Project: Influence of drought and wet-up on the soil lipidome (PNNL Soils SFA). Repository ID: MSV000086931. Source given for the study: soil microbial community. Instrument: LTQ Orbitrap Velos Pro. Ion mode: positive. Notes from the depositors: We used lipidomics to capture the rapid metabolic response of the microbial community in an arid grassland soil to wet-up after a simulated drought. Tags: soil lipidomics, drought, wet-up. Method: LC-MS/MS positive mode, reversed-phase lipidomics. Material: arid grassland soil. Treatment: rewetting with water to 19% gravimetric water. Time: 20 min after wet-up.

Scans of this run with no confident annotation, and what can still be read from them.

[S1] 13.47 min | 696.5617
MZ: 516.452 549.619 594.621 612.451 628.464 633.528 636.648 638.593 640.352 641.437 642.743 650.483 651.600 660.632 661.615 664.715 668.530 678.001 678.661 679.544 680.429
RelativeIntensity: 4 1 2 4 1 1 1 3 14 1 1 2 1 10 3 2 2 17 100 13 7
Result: Reads as inorganic or metal-containing ion.

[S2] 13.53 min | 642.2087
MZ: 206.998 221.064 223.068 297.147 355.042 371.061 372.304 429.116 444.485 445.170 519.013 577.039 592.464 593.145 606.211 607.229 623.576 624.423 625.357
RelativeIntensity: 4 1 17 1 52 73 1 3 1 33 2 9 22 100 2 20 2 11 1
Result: Reads as siloxane background ion. This scan alone may not settle the call.

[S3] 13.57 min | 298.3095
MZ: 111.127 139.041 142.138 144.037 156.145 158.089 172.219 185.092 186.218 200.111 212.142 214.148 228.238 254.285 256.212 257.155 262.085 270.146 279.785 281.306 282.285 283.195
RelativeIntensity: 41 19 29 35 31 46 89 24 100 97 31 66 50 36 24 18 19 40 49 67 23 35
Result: Best ion formula, uncertain: C19H40NO+.

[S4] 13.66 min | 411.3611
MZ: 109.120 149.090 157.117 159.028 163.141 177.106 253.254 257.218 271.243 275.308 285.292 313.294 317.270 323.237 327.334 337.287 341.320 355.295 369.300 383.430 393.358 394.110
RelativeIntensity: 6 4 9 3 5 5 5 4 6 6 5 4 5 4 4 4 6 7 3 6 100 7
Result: Best ion formula, uncertain: C29H47O+. This scan alone may not settle the call. Some main peaks are unassigned, so the spectrum may be mixed.

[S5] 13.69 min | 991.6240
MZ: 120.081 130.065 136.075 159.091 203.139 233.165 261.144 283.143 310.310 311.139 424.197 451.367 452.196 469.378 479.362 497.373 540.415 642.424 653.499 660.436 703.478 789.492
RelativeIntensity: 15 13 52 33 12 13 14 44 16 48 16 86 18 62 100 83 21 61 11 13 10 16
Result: Small ions: 159.091 C10H11N2+, 136.075 C8H10NO+, 130.065 C9H8N+, 120.081 C8H10N+. Commonly read as 159.091 (tryptophan immonium), 136.075 (tyrosine immonium), though other structures fit.

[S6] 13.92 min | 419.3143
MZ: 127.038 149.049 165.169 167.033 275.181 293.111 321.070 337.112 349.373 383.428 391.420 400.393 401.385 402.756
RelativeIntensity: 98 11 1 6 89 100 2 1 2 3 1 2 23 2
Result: Best ion formula, uncertain: C26H43O4+. This scan alone may not settle the call. Some main peaks are unassigned, so the spectrum may be mixed.

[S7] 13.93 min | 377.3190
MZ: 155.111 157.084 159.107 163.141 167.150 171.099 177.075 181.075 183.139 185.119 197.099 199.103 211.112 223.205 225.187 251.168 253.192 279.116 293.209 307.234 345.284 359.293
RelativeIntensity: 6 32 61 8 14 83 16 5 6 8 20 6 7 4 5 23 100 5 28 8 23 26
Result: The ion is C28H41+. This scan alone may not settle the call. Some main peaks are unassigned, so the spectrum may be mixed.

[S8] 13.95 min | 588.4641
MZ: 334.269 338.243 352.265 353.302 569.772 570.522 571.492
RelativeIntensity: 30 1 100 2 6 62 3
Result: The ion is C33H66NO5S+. This scan alone may not settle the call.

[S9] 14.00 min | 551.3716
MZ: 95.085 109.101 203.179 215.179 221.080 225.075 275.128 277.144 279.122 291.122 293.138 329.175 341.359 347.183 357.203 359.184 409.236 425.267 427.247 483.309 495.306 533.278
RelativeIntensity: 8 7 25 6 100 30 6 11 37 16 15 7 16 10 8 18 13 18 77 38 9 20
assignment: [C7H11+] [C8H13+] [C15H23+] [C16H23+] [C12H13O4+] [C11H13O5+] - [C16H21O4+] [C15H19O5+] [C16H19O5+] [C16H21O5+] [C20H25O4+] - - - [C21H27O5+] [C26H33O4+] [C27H37O4+] [C26H35O5+] [C30H43O5+] - -
Result: Best ion formula, uncertain: C35H51O5+. Likely class: Prenol lipids.
Ranked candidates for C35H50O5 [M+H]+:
  CC(C)=CCCC1(C)C(CC=C(C)C)CC2(CC=C(C)C)C(=O)C1(C(=O)C(C)C)C(=O)C1=C2OC(C)(C)C2OC12 (in silico): 0.06
  CC(C)=CCCC(C)=CCC12CC3C(C4OC4(C)C)C(CC=C(C)C)(C1=O)C(=O)C(C(=O)C(C)C)(C2=O)C3(C)C: 0.04
  not listed: 0.90

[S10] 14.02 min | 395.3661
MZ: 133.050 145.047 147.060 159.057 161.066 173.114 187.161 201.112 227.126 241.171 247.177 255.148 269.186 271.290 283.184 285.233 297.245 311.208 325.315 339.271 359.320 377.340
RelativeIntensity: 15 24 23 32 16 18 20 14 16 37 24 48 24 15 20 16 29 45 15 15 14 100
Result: Best ion formula, uncertain: C29H47+. This scan alone may not settle the call. Some main peaks are unassigned, so the spectrum may be mixed.

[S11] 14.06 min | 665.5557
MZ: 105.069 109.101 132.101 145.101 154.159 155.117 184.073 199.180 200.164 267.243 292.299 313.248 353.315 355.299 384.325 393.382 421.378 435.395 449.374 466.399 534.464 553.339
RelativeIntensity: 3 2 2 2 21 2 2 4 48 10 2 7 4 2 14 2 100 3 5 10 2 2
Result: Ranked ion formulas (unconfirmed): C38H73N4O5+ (91% of fragment height). Small ions: 154.159 C10H20N+.

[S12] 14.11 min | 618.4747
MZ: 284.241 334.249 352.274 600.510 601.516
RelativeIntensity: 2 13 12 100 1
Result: The ion is C34H68NO6S+. This scan alone may not settle the call. Some main peaks are unassigned, so the spectrum may be mixed.

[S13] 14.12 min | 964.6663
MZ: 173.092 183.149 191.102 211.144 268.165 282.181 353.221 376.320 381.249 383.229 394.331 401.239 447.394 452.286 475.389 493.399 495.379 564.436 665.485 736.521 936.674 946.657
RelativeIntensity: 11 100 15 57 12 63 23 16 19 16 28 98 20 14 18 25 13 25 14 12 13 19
assignment: [C7H13N2O3+] [C10H19N2O+] [C7H15N2O4+] [C11H19N2O2+] [C13H22N3O3+] [C14H24N3O3+] [C22H29N2O2+] [C24H42NO2+] [C19H33N4O4+] - [C24H44NO3+] [C18H33N4O6+] [C28H51N2O2+] - [C29H51N2O3+] - - - - [C39H70N5O8+] [C49H90N7O10+] [C50H88N7O10+]
Result: [M+H]+ of C50H89N7O11; probably Peptidolipin NA, CCCCCCCCCCCCCCCCCC1CC(=O)NC(C(C)O)C(=O)NC(C(C)C)C(=O)NC(C)C(=O)N2CCCC2C(=O)NC(C(C)CC)C(=O)NC(C)C(=O)NC(C(C)O)C(=O)O1 or a near isomer. Likely class: Peptidomimetics.
Ranked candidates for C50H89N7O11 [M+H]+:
  Peptidolipin NA, CCCCCCCCCCCCCCCCCC1CC(=O)NC(C(C)O)C(=O)NC(C(C)C)C(=O)NC(C)C(=O)N2CCCC2C(=O)NC(C(C)CC)C(=O)NC(C)C(=O)NC(C(C)O)C(=O)O1: 0.75
  not listed: 0.25

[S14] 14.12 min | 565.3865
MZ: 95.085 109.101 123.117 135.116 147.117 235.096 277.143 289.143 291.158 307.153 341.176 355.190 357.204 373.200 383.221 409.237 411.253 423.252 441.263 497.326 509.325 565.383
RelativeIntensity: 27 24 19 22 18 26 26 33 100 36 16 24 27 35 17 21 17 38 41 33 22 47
assignment: [C7H11+] [C8H13+] [C9H15+] [C10H15+] [C11H15+] [C13H15O4+] [C16H21O4+] [C17H21O4+] [C17H23O4+] [C17H23O5+] - [C22H27O4+] [C22H29O4+] [C22H29O5+] [C24H31O4+] [C26H33O4+] [C26H35O4+] [C27H35O4+] [C27H37O5+] [C31H45O5+] [C32H45O5+] [C36H53O5+ precursor]
Result: C36H53O5+; most likely C36H52O5 as [M+H]+. No structure assigned. Likely class: Prenol lipids.

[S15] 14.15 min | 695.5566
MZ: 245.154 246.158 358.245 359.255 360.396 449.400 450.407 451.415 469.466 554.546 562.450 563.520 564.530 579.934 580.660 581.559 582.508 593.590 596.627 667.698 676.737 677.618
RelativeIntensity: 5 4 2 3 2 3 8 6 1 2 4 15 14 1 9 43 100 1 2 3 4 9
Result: Reads as inorganic or metal-containing ion.

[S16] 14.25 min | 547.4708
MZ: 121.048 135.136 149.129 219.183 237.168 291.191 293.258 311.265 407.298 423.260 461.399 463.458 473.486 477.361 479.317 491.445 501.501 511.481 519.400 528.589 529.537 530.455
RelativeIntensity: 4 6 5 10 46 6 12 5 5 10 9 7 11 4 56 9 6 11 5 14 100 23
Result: The ion is C35H63O4+. This scan alone may not settle the call. Some main peaks are unassigned, so the spectrum may be mixed.

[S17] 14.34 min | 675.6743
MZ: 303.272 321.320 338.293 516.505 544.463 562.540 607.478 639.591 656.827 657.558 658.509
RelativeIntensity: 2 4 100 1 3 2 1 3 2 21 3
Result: Probably FA 22:1 amide, C22H43NO, as [2M+H]+. This ion alone may not settle the call.

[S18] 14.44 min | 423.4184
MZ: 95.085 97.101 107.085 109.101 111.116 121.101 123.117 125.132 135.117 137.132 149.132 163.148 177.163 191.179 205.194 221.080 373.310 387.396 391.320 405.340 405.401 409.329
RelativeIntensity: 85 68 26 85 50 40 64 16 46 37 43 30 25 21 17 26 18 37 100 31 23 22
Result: Small ions: 163.148 C12H19+, 149.132 C11H17+, 137.132 C10H17+, 135.117 C10H15+, 125.132 C9H17+, 123.117 C9H15+, 121.101 C9H13+, 111.116 C8H15+, 109.101 C8H13+, 107.085 C8H11+, 97.101 C7H13+, 95.085 C7H11+.

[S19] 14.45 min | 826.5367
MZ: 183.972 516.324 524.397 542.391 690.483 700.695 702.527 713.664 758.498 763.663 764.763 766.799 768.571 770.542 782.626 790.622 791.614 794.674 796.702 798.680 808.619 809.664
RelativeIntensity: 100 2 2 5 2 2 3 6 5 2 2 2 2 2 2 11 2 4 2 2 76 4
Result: Best ion formula, uncertain: C48H77NO8P+. This scan alone may not settle the call. Some main peaks are unassigned, so the spectrum may be mixed.

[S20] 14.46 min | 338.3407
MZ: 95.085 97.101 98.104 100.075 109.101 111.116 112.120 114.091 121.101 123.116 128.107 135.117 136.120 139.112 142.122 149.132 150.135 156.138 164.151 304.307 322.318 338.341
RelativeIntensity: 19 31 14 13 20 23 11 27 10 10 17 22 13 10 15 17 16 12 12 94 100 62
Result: The ion is C22H44NO+.

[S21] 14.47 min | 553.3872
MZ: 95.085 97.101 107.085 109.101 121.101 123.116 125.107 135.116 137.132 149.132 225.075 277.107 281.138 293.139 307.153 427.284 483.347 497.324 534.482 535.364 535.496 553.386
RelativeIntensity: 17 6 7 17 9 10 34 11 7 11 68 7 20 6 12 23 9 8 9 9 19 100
assignment: [C7H11+] [C7H13+] [C8H11+] [C8H13+] [C9H13+] [C9H15+] - [C10H15+] [C10H17+] [C11H17+] [C11H13O5+] [C15H17O5+] [C15H21O5+] - [C17H23O5+] [C27H39O4+] [C31H47O4+] [C31H45O5+] - - - [C35H53O5+ precursor]
Result: C35H53O5+; most likely C35H52O5 as [M+H]+. No structure assigned.

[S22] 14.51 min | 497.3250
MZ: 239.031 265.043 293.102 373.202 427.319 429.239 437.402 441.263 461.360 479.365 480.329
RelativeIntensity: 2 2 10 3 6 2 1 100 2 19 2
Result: Ranked ion formulas (unconfirmed): C31H45O5+ (42% of fragment height). Mass differences fit C4H8 to 441.263.
